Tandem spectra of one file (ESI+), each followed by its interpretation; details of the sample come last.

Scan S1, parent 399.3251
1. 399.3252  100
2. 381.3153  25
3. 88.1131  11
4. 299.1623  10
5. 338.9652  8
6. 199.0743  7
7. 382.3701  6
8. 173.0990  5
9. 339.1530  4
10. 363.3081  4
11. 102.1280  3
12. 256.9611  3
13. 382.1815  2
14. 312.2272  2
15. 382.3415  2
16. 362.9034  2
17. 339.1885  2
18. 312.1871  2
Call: Ion formula probably C27H43O2+. RT 999 s.

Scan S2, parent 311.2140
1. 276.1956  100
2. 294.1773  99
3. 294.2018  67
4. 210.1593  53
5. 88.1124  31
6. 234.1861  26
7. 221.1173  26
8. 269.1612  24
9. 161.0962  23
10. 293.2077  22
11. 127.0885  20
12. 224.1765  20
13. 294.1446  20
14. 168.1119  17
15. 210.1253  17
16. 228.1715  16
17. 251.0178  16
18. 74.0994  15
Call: Low-mass fragments fit 88.1124 C5H14N+. RT 1018 s.

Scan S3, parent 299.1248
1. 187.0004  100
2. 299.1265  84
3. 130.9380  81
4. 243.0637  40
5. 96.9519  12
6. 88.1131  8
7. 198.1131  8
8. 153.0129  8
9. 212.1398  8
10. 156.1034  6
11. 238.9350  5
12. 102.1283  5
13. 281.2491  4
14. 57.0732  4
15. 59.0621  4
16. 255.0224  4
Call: Losses from the precursor: C4H8 to 243.0637. Low-mass fragments fit 102.1283 C6H16N+, 88.1131 C5H14N+. RT 1021 s.

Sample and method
Organism: Homo sapiens
Study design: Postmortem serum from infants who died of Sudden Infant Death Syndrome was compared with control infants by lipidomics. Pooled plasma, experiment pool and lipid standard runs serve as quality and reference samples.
This injection: material: postmortem serum; clinical group: Sudden Infant Death Syndrome; method: positive mode
Title: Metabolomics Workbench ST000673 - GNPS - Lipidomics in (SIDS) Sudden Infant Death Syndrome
